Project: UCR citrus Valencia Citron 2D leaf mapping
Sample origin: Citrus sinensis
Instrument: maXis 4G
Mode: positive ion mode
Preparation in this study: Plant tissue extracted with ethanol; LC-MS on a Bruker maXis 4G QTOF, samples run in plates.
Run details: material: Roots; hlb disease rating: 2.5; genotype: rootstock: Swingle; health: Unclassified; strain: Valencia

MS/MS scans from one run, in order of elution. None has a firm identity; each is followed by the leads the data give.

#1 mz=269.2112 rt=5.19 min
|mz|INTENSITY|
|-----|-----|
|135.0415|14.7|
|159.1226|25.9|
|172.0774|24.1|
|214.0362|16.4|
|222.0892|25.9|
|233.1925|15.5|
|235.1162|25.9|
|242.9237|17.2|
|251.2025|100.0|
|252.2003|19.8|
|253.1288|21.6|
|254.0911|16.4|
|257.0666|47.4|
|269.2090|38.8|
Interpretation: Main product ions: 251.2025 C16H27O2+, 233.1925 C16H25O+. Tentative composition C16H29O3+. Much of the strong signal is not assigned to this ion.

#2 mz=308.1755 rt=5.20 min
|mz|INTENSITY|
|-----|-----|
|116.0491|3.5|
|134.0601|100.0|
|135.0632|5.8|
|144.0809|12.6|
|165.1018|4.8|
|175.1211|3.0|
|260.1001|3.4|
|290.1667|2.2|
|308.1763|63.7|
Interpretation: Fragments: 165.1018 C9H13N2O+, 144.0809 C10H10N+, 134.0601 C8H8NO+. [M+H]+ of C19H21N3O, probably Evodiamide, CNc1ccccc1C(=O)N(C)CCc1c[nH]c2ccccc12.
Possible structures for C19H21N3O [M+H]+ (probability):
  74% Evodiamide, CNc1ccccc1C(=O)N(C)CCc1c[nH]c2ccccc12
  26% not listed

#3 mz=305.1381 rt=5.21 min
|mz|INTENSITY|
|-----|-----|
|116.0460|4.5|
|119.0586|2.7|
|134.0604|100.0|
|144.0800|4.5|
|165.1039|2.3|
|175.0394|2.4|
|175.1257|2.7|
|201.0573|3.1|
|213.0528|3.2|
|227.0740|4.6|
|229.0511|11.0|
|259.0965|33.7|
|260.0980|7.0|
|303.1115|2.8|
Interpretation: Tentative composition C17H21O5+. Much of the strong signal is not assigned to this ion.

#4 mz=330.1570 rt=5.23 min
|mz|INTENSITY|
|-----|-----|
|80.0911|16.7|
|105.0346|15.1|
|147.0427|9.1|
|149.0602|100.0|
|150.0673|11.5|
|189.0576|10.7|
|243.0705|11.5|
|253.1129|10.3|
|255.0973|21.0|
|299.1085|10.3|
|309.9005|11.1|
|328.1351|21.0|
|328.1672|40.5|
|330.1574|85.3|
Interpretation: Ion formula C19H21N3NaO+; adduct and structure open. This ion alone may not settle the call. Much of the strong signal is not assigned to this ion.

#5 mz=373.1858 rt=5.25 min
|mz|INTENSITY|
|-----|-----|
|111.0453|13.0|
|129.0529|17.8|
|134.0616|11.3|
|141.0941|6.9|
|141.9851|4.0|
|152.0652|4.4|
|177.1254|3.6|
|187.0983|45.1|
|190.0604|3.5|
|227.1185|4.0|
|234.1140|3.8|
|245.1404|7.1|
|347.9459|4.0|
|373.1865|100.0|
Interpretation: Ion formula C18H29O8+; adduct and structure open. A better scan would help confirm this.

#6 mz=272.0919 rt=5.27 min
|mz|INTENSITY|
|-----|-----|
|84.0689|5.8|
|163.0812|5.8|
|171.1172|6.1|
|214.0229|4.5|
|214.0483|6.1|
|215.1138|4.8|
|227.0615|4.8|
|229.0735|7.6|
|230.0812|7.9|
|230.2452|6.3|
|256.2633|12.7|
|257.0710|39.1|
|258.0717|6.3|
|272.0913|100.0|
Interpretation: Assigned ions: 230.0812 C13H12NO3+, 214.0483 C12H8NO3+. Tentative composition C15H14NO4+.

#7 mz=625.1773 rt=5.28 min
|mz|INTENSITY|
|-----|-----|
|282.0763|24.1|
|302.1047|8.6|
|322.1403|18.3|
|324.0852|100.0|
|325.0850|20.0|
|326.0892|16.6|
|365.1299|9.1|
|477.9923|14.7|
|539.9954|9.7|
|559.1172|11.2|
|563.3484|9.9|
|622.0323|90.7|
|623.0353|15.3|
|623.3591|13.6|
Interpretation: Ion formula C32H30N2NaO10+; adduct and structure open. A better scan would help confirm this.

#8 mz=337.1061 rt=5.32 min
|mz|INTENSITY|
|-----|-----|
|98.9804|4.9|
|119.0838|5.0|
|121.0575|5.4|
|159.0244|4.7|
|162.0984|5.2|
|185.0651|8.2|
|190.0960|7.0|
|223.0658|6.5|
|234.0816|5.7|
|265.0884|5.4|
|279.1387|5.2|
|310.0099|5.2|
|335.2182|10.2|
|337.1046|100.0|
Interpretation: Tentative composition C18H18NaO5+. This ion alone may not settle the call.

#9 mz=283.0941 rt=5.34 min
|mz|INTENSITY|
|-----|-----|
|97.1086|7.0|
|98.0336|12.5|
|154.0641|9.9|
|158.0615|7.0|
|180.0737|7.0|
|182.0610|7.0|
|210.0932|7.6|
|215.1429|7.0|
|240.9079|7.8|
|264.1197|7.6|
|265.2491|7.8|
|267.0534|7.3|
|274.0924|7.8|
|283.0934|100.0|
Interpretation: Ion formula C15H16NaO4+; adduct and structure open. This ion alone may not settle the call.

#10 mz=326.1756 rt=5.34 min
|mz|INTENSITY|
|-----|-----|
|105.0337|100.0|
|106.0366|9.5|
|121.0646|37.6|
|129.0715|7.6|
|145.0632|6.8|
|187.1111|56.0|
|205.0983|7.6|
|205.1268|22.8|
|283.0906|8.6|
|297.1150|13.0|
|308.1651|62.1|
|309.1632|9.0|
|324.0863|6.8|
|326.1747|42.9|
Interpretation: Fragment formulas: 308.1651 C20H22NO2+, 187.1111 C13H15O+, 121.0646 C8H9O+, 105.0337 C7H5O+. Ion C20H24NO3+, likely [M+H]+ of C20H23NO3; structure open.

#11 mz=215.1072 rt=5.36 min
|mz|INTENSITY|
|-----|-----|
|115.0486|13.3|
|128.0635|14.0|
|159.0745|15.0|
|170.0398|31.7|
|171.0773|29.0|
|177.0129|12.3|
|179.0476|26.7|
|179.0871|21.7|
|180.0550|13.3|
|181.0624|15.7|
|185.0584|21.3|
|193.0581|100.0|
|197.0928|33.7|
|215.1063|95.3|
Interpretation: Tentative composition C14H15O2+. A better scan would help confirm this. Much of the strong signal is not assigned to this ion.

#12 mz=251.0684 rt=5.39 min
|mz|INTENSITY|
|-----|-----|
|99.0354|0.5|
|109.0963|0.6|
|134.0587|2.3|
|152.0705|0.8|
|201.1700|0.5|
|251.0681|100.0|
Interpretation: Ion formula C14H12NaO3+; adduct and structure open. This ion alone may not settle the call.

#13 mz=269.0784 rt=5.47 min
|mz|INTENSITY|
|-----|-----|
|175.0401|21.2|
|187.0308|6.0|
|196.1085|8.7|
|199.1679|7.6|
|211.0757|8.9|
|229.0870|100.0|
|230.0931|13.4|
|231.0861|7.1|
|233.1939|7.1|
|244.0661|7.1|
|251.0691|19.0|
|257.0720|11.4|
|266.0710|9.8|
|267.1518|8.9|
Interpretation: Ion C14H14NaO4+, likely [M+Na]+ of C14H14O4; structure open. A better scan would help confirm this.

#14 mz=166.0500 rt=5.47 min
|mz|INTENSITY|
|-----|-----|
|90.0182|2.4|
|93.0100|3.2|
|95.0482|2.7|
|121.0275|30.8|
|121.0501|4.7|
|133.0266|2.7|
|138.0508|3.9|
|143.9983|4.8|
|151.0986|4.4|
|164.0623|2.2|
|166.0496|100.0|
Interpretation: Main product ions: 121.0275 C7H5O2+, 95.0482 C6H7O+. Tentative composition C8H8NO3+.

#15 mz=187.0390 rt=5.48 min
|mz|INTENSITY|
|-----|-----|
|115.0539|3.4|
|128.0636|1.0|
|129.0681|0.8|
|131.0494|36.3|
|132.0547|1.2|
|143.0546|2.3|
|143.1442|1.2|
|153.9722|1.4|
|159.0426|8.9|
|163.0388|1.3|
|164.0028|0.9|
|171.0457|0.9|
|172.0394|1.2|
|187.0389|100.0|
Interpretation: Ion C11H7O3+, likely [M+H]+ of C11H6O3; structure open. A better scan would help confirm this.
Possible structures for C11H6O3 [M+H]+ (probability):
  18% angelicin, O=c1ccc2ccc3occc3c2o1
  9% Pseudoisopsoralen, O=c1ccc2ccc3ccoc3c2o1
  7% Psoralen, O=c1ccc2cc3ccoc3cc2o1
  7% pyrano[3,2-b][1]benzofuran-2-one, O=c1ccc2oc3ccccc3c2o1
  6% furo[2,3-f]chromen-9-one, O=c1ccoc2ccc3ccoc3c12
  53% not listed

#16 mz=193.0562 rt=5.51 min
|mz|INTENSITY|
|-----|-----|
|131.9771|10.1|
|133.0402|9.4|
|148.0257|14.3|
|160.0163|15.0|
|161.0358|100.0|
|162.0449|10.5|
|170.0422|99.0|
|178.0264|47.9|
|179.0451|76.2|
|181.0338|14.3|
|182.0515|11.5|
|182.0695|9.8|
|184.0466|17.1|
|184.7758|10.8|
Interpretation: Probably not a sample metabolite as such: iron adduct ion, FeC9H15N+.

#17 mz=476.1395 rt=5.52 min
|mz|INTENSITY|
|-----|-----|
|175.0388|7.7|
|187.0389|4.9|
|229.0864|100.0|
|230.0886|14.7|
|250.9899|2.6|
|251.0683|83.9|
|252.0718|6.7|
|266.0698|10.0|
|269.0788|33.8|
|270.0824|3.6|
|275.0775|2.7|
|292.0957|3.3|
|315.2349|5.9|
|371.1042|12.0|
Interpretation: Ranked ion formulas (unconfirmed): C19H26NO13+ 0.52; C23H26NO8S+ 0.09. If C19H26NO13+: assigned ions: 269.0788 C16H13O4+, 251.0683 C16H11O3+, 229.0864 C14H13O3+, 187.0389 C11H7O3+, 175.0388 C10H7O3+.

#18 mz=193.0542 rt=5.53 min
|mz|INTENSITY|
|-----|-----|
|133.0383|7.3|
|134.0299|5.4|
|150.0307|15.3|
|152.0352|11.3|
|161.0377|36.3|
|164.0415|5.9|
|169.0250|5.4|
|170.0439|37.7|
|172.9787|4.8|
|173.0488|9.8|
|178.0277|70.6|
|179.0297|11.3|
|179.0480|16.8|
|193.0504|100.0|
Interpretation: Probably not a sample metabolite as such: calcium adduct ion, CaC6H17O2S+.

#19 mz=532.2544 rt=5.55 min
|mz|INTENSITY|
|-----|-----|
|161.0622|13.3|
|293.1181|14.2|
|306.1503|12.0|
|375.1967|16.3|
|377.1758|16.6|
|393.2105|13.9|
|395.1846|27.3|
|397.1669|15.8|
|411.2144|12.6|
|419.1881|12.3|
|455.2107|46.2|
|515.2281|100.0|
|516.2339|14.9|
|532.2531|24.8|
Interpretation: Tentative composition C28H38NO9+.
Possible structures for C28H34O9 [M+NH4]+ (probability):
  29% CC(=O)OC1CC2C(C)(C)OC3CC(=O)OCC32C2CCC3(C)C(c4ccoc4)OC(=O)C4OC43C12C
  71% not listed

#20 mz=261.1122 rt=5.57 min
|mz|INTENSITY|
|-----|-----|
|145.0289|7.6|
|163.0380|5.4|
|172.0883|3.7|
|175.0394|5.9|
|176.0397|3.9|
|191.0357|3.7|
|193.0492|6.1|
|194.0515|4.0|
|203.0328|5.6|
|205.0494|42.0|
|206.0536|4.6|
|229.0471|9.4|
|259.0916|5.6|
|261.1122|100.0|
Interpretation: Ion C15H17O4+, likely [M+H]+ of C15H16O4; structure open.
Possible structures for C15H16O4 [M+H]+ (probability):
  9% 8-hydroxy-5-methoxy-3-(1-pentenyl)isocoumarin, CCCC=Cc1cc2c(OC)ccc(O)c2c(=O)o1
  6% 5-hydroxy-7-methoxy-6-(3-methylbut-2-enyl)chromen-2-one, COc1cc2oc(=O)ccc2c(O)c1CC=C(C)C
  6% Kanzonol Q, COc1c2c(cc3oc(=O)ccc13)OC(C)(C)CC2
  79% not listed

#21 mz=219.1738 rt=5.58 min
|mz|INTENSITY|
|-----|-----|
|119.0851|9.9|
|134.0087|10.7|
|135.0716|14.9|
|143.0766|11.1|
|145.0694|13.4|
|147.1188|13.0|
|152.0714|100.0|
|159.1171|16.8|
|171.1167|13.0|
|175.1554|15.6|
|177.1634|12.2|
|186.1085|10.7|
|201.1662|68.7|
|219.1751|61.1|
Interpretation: Tentative composition C15H23O+. Much of the strong signal is not assigned to this ion.

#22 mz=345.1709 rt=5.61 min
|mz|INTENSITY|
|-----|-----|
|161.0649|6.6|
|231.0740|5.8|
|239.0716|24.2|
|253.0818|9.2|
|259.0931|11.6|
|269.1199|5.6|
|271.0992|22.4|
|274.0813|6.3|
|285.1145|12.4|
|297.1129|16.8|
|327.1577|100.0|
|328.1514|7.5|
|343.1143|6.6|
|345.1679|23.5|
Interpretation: Tentative composition C20H25O5+.

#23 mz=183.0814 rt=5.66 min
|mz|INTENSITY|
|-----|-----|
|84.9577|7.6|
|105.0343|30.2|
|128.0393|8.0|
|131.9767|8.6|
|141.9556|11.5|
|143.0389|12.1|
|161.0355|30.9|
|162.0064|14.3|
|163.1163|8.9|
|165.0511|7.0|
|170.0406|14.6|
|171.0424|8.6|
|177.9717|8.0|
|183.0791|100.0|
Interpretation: Ion formula C13H11O+; adduct and structure open. A better scan would help confirm this.

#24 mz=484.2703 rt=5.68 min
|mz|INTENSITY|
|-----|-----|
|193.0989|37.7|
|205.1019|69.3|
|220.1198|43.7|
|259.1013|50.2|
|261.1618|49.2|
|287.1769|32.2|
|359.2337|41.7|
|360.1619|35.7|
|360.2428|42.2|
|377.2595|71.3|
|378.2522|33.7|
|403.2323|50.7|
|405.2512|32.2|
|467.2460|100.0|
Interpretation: Tentative composition C28H38NO6+. A better scan would help confirm this.

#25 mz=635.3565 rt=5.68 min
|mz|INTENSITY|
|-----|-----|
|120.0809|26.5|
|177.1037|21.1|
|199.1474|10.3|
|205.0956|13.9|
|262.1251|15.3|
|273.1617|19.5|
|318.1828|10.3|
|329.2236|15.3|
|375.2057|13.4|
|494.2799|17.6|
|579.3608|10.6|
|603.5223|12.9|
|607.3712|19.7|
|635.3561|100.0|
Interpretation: Tentative composition C34H47N6O6+. A better scan would help confirm this.
Possible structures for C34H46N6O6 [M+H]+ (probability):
  24% CC(C)CC1NC(=O)CNC(=O)C(CC(C)C)NC(=O)C(Cc2ccccc2)NC(=O)CNC(=O)C(Cc2ccccc2)NC1=O
  3% CC(C)CC1NC(=O)CNC(=O)C(Cc2ccccc2)NC(=O)C(CC(C)C)NC(=O)CNC(=O)C(Cc2ccccc2)NC1=O
  73% not listed

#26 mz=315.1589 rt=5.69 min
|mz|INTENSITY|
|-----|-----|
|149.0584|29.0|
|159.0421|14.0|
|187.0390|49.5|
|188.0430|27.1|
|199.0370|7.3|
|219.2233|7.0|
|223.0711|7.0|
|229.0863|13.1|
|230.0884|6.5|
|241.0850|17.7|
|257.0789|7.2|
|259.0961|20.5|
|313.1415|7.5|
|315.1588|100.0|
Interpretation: [M+H]+ of C19H22O4; best candidate, uncertain: CC(C)=CCc1c2c(cc3ccc(=O)oc13)CC(C(C)(C)O)O2.

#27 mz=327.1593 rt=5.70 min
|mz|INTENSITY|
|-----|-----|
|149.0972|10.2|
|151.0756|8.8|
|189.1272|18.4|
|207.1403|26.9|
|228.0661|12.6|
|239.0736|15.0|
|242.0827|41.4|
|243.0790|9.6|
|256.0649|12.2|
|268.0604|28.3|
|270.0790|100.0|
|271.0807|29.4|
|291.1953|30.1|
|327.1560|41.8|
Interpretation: Tentative composition C20H23O4+. Much of the strong signal is not assigned to this ion.

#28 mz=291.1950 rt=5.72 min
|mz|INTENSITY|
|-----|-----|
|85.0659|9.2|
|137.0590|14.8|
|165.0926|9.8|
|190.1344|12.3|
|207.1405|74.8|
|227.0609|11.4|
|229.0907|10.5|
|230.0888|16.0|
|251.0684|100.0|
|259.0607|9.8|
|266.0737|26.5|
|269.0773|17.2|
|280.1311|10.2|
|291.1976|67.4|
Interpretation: Tentative composition C18H27O3+. A better scan would help confirm this. Much of the strong signal is not assigned to this ion.

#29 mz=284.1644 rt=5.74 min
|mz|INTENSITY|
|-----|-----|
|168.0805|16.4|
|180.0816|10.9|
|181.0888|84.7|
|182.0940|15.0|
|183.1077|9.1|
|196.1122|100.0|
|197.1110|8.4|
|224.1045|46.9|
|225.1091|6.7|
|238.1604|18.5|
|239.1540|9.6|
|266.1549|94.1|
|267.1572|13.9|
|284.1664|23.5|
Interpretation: Ion C18H22NO2+, likely [M+H]+ of C18H21NO2; structure open.
